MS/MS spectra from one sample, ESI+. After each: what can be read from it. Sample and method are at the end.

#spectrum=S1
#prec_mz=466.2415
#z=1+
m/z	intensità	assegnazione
95.085	87	C7H11+
121.100	147	C9H13+
135.080	143	C9H11O+
159.117	76	C12H15+
174.127	185	C12H16N+
203.106	74	C13H15O2+
213.127	131	C15H17O+
331.215	999
339.194	80	C22H27O3+
343.190	79	C21H27O4+
357.169	72	C21H25O5+
371.184	171	C22H27O5+ (C2H9NO3 lost)
381.167	76	C23H25O5+ (CH11NO3 lost)
385.200	153	C23H29O5+ (CH7NO3 lost)
399.180	141	C23H27O6+ (CH9NO2 lost)
413.193	220	C24H29O6+ (2 H2O + NH3 lost)
431.204	454	C24H31O7+ (H2O + NH3 lost)
449.168	78
Call: Best ion formula, uncertain: C24H36NO8+. (p = 0.63). tR 454 s.

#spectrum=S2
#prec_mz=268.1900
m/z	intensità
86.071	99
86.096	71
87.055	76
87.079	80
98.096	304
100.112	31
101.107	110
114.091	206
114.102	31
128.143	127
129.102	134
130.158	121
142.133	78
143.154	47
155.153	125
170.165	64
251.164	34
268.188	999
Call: Neutral losses: NH3 to 251.164. By mass alone: 143.154 C8H19N2+, 130.158 C8H20N+, 128.143 C8H18N+, 114.091 C6H12NO+, 101.107 C5H13N2+, 100.112 C6H14N+, 98.096 C6H12N+, 86.096 C5H12N+. Commonly read as 86.096 (leucine or isoleucine immonium), though other structures fit. No confident formula. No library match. tR 458 s.

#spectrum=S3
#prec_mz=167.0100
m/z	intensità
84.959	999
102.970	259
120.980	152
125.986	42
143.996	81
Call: Reads as calcium adduct ion (CaC3H8N2O2Na+). (p = 0.86). tR 459 s.

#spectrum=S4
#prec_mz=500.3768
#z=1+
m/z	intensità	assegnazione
101.096	68	C6H13O+
115.075	124	C6H11O2+
117.090	999	C6H13O2+
175.132	407	C9H19O3+
192.137	31
233.174	143	C12H25O4+
483.354	30
Call: [M+NH4]+ of C24H50O9, probably PPG (8), CC(O)COC(C)COC(C)COC(C)COC(C)COC(C)COC(C)COC(C)CO. Class: Organooxygen compounds. (p = 0.76). tR 465 s.
Possible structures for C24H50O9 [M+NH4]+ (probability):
  PPG (8), CC(O)COC(C)COC(C)COC(C)COC(C)COC(C)COC(C)COC(C)CO (0.76)
  OCCCOCCCOCCCOCCCOCCCOCCCOCCCOCCCO (0.05)
  CC(O)COC(C)COC(C)COC(C)COCC(C)OCC(C)OCC(C)OCC(C)O (0.04)
  something else (0.15)

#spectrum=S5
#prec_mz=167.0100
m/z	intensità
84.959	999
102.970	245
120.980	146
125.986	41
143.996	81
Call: Reads as calcium adduct ion (CaC3H8N2O2Na+). (p = 0.86). tR 465 s.

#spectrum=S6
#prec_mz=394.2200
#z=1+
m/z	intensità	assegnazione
89.059	187
107.049	984	C7H7O+
195.101	999	C11H15O3+
299.125	53
299.162	117
313.178	90	C20H25O3+ (CH7NO3 lost)
317.173	79	C19H25O4+ (C2H7NO2 lost)
327.158	96	C20H23O4+ (CH9NO2 lost)
331.152	46	C19H23O5+ (C2H9NO lost)
331.187	76
341.173	97	C21H25O4+ (2 H2O + NH3 lost)
341.211	95
345.169	82	C20H25O5+ (CH7NO lost)
359.183	167	C21H27O5+ (H2O + NH3 lost)
359.221	86
377.154	84
377.194	201	C21H29O6+ (NH3 lost)
377.234	48
Call: [M+NH4]+ of C21H28O6; a weak lead is OCCOCCOc1ccc(Cc2ccc(OCCOCCO)cc2)cc1 or something close to it. Class: Benzene and substituted derivatives. (p = 0.52). tR 476 s.
Possible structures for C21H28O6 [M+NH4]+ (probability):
  OCCOCCOc1ccc(Cc2ccc(OCCOCCO)cc2)cc1 (0.41)
  something else (0.59)

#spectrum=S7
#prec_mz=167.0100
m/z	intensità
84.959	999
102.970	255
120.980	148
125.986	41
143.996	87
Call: Reads as calcium adduct ion (CaC3H8N2O2Na+). (p = 0.86). tR 482 s.

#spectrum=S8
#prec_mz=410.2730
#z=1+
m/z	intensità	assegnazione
81.070	54	C6H9+
87.044	57	C4H7O2+
95.085	54	C7H11+
99.044	51	C5H7O2+
107.085	55	C8H11+
109.100	74	C8H13+
111.116	53	C8H15+
113.059	87	C6H9O2+
117.054	999	C5H9O3+
127.075	67	C7H11O2+
135.116	99	C10H15+
153.126	120	C10H17O+
197.153	971	C12H21O2+
223.117	194	C9H19O6+
297.147	50
315.157	72
375.178	102
393.188	62
Call: Best ion formula, uncertain: C19H40NO8+. (p = 0.72). tR 488 s.

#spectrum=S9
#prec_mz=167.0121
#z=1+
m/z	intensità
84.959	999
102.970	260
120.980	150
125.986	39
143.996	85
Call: Likely inorganic or metal-containing ion. (p = 0.80). tR 488 s.

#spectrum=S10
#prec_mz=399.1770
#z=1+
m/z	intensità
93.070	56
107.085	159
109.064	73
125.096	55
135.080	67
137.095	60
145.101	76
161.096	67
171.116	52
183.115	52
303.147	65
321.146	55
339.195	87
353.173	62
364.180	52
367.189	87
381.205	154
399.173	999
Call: Neutral losses: CH2O2 to 353.173. By mass alone: 171.116 C13H15+, 145.101 C11H13+, 137.095 C9H13O+, 135.080 C9H11O+, 125.096 C8H13O+, 109.064 C7H9O+, 107.085 C8H11+, 93.070 C7H9+. No confident formula. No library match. tR 492 s.

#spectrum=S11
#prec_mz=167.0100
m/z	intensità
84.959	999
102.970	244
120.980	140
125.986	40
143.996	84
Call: Reads as calcium adduct ion (CaC3H8N2O2Na+). (p = 0.86). tR 494 s.

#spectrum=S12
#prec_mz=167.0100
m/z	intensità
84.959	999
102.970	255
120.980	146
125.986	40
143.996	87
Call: Reads as calcium adduct ion (CaC3H8N2O2Na+). (p = 0.86). tR 500 s.

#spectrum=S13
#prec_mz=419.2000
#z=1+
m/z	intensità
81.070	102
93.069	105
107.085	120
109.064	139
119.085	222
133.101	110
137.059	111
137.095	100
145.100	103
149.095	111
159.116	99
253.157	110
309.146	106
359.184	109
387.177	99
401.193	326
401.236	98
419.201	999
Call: By mass alone: 159.116 C12H15+, 145.100 C11H13+, 133.101 C10H13+, 119.085 C9H11+, 109.064 C7H9O+, 107.085 C8H11+, 93.069 C7H9+, 81.070 C6H9+. No confident formula. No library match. tR 501 s.

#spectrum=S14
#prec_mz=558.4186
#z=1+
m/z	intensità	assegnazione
99.080	60	C6H11O+
101.096	61	C6H13O+
115.075	148	C6H11O2+
117.091	999	C6H13O2+
175.132	373	C9H19O3+
233.173	147	C12H25O4+
447.344	65
Call: Tentatively PPG (9), CC(O)COC(C)COC(C)COC(C)COC(C)COC(C)COC(C)COC(C)COC(C)CO (C27H56O10, [M+NH4]+). Class: Organooxygen compounds. (p = 0.67). tR 505 s.
Possible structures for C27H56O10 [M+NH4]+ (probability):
  PPG (9), CC(O)COC(C)COC(C)COC(C)COC(C)COC(C)COC(C)COC(C)COC(C)CO (0.67)
  something else (0.33)

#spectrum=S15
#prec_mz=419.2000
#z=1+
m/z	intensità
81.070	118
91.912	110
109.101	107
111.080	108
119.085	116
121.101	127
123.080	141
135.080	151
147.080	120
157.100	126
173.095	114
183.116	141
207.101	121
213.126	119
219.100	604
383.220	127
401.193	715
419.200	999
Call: By mass alone: 157.100 C12H13+, 135.080 C9H11O+, 123.080 C8H11O+, 121.101 C9H13+, 119.085 C9H11+, 111.080 C7H11O+, 109.101 C8H13+, 81.070 C6H9+. Tentative formulas, best first: C19H35N2O4S2+ 0.13. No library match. tR 508 s.

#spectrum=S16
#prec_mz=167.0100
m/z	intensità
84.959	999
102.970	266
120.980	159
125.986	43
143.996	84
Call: Reads as calcium adduct ion (CaC3H8N2O2Na+). (p = 0.86). tR 513 s.

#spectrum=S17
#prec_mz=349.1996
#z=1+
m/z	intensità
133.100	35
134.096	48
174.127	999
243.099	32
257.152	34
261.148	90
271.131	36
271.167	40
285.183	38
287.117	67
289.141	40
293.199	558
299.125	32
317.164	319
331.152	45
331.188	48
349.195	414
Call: Best ion formula, uncertain: C20H29O5+. A better scan would help confirm this. Much of the strong signal is not assigned to this ion. tR 518 s.

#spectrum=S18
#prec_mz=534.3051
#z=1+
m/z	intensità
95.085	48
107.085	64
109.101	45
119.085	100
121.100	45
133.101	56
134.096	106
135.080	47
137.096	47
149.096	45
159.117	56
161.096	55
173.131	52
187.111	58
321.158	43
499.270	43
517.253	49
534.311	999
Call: By mass alone: 173.131 C13H17+, 159.117 C12H15+, 149.096 C10H13O+, 137.096 C9H13O+, 135.080 C9H11O+, 134.096 C9H12N+, 133.101 C10H13+, 119.085 C9H11+, 109.101 C8H13+, 107.085 C8H11+, 95.085 C7H11+. No confident formula. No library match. tR 519 s.

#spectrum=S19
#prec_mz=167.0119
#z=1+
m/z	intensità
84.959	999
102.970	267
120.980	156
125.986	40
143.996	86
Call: Likely inorganic or metal-containing ion. (p = 0.80). tR 519 s.

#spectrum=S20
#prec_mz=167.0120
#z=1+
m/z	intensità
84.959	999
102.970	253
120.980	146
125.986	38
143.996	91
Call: Likely inorganic or metal-containing ion. (p = 0.80). tR 530 s.

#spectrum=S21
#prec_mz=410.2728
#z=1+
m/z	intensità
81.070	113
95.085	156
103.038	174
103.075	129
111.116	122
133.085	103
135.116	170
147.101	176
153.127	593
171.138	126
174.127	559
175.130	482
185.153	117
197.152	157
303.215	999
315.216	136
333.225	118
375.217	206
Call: Tentative formulas, best first: C19H40NO8+ 0.51. The first would be C19H36O8 as [M+NH4]+. Under C19H40NO8+: assigned ions: 333.225 C17H33O6+, 315.216 C17H31O5+, 303.215 C16H31O5+, 185.153 C11H21O2+, 174.127 C12H16N+, 171.138 C10H19O2+, 153.127 C10H17O+, 147.101 C7H15O3+, 135.116 C10H15+, 133.085 C6H13O3+, 111.116 C8H15+, 103.075 C5H11O2+, 103.038 C4H7O3+, 95.085 C7H11+, 81.070 C6H9+. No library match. tR 531 s.

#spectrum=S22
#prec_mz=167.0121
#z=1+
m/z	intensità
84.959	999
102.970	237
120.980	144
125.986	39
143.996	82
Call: Likely inorganic or metal-containing ion. (p = 0.80). tR 537 s.

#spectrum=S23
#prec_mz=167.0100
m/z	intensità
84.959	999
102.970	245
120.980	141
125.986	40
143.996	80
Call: Reads as calcium adduct ion (CaC3H8N2O2Na+). (p = 0.86). tR 543 s.

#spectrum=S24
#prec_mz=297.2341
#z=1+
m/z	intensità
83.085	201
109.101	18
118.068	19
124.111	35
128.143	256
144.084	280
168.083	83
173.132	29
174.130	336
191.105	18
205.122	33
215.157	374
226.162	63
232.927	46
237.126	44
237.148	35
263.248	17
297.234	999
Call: By mass alone: 128.143 C8H18N+, 124.111 C8H14N+, 83.085 C6H11+. Tentative formulas, best first: C17H33N2S+ 0.39. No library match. tR 550 s.

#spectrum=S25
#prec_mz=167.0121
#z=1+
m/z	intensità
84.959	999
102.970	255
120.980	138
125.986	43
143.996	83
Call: Likely inorganic or metal-containing ion. (p = 0.80). tR 554 s.

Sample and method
Source given for the study: environmental samples
MS platform: Q Exactive
Preparation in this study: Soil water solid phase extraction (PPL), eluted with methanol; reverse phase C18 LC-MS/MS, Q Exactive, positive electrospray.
Sample metadata: material: soil dissolved organic matter; method: C18 reverse phase, positive mode, Q Exactive; extract: solid phase extraction (PPL), methanol
Data set: Soil DOM
Tags: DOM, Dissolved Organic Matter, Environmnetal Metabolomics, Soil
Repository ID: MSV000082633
